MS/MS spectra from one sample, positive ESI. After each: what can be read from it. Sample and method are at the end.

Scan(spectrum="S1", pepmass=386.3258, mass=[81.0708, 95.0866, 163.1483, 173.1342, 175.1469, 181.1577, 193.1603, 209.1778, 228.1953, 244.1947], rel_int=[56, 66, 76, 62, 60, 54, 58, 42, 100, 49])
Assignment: The ion is C22H44NO4+. This scan alone may not settle the call. Eluted at 3.3 min.

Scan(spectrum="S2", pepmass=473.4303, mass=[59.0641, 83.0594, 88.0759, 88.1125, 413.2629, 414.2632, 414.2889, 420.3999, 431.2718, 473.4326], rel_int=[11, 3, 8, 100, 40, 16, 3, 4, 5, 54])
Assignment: By mass alone: 88.1125 C5H14N+, 88.0759 C4H10NO+. Eluted at 3.3 min.

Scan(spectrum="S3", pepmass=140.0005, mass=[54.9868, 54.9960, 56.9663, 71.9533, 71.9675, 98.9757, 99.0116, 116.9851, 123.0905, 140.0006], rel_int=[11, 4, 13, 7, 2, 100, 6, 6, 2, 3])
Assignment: Reads as inorganic or metal-containing ion. Eluted at 3.4 min.

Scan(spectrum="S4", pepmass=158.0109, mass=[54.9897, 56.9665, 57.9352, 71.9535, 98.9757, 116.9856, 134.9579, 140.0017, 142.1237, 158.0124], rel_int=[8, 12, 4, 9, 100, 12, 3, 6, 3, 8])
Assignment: Reads as inorganic or metal-containing ion. Eluted at 3.4 min.

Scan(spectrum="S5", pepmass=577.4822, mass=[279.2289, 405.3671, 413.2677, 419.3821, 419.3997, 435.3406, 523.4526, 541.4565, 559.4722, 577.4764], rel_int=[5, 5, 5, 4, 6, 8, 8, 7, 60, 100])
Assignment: Losses from the precursor: H2O to 559.4722, 3 H2O to 523.4526. Eluted at 3.4 min.

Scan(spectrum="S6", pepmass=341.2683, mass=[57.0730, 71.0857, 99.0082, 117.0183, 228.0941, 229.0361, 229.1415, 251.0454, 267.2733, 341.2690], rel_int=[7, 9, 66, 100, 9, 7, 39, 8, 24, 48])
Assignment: Likely formula C20H36O4 ([M+H]+, ion C20H37O4+). Likely class: Fatty Acyls. This scan alone may not settle the call. Eluted at 3.5 min.
Chance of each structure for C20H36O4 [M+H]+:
Bis(2-ethylhexyl), CCCCC(CC)COC(=O)C=CC(=O)OCC(CC)CCCC 24%
2-Butenedioic acid (2Z)-, dioctyl ester, CCCCCCCCOC(=O)C=CC(=O)OCCCCCCCC 7%
4-hexadecoxy-4-oxobut-2-enoic acid, CCCCCCCCCCCCCCCCOC(=O)C=CC(=O)O 3%
bis(6-methylheptyl) (Z)-but-2-enedioate, CC(C)CCCCCOC(=O)C=CC(=O)OCCCCCC(C)C 3%
none of these 63%

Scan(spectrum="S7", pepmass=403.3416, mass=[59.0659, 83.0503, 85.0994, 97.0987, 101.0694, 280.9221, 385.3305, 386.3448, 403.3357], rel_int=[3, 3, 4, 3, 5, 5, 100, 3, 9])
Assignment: Losses from the precursor: H2O to 385.3305. Likely formula C23H46O5 ([M+H]+, ion C23H47O5+). Likely class: Fatty Acyls. This scan alone may not settle the call. Eluted at 3.5 min.
Chance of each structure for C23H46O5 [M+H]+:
[3-hydroxy-2,2-bis(hydroxymethyl)propyl] octadecanoate, CCCCCCCCCCCCCCCCCC(=O)OCC(CO)(CO)CO 18%
CC(CCC(C(=O)OCC(CO)(CO)CO)C(C)CC(C)(C)C)CC(C)(C)C 5%
none of these 77%

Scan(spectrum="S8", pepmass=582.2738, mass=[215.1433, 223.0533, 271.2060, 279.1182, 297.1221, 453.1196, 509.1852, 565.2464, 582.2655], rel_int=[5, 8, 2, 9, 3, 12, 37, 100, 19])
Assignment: Losses from the precursor: NH3 to 565.2464. Assigned ions: 565.2464 C29H43O7P2+, 509.1852 C25H35O7P2+, 279.1182 C22H15+. Ion formula probably C29H46NO7P2+. Eluted at 3.5 min.

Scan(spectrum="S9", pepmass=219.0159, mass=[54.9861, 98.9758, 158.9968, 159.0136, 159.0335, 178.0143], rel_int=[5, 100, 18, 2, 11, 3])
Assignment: Likely calcium adduct ion: CaC4H9N3O5+. Eluted at 3.5 min.

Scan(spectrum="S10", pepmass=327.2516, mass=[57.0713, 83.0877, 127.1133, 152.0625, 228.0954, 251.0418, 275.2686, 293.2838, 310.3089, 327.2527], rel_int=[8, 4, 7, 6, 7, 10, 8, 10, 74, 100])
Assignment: Ion formula probably C19H35O4+. This spectrum alone may not be enough to confirm it. Eluted at 3.5 min.

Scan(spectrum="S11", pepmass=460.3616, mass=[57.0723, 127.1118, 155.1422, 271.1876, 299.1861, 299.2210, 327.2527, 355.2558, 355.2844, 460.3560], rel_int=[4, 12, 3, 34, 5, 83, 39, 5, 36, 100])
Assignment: Formula candidates: C25H50NO6+ (56% of fragment height). Under C25H50NO6+: peaks explained: 355.2844 C21H39O4+, 327.2527 C19H35O4+, 299.2210 C17H31O4+, 127.1118 C8H15O+. Eluted at 3.5 min.

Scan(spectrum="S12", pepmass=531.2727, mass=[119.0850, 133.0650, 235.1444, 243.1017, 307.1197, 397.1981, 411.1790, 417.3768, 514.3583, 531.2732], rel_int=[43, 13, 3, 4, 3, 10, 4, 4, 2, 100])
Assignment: Ion formula probably C33H39O6+. Another ion of the same compound would help confirm this. Eluted at 3.6 min.

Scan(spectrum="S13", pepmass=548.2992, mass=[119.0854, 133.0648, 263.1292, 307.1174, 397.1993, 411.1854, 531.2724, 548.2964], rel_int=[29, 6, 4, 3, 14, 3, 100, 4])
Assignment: Losses from the precursor: NH3 to 531.2724. Main product ions: 531.2724 C33H39O6+, 397.1993 C24H29O5+, 133.0648 C9H9O+, 119.0854 C9H11+. Likely formula C33H38O6 ([M+NH4]+, ion C33H42NO6+). Eluted at 3.6 min.

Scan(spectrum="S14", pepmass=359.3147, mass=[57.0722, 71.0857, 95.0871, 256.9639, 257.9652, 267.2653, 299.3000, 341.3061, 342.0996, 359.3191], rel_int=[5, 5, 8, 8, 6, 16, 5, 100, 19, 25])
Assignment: Losses from the precursor: H2O to 341.3061. The ion is C21H43O4+. This scan alone may not settle the call. Eluted at 3.7 min.

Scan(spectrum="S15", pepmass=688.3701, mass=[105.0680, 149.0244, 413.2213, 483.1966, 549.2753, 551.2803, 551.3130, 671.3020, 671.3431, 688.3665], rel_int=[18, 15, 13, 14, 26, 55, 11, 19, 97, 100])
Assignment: Losses from the precursor: NH3 to 671.3431. Eluted at 3.7 min.

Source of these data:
Method: positive mode
Run type: pooled QC
Data set: Metabolomics Workbench ST000699 - GNPS - Human vitreous amino acid & lipid analysis
Keywords: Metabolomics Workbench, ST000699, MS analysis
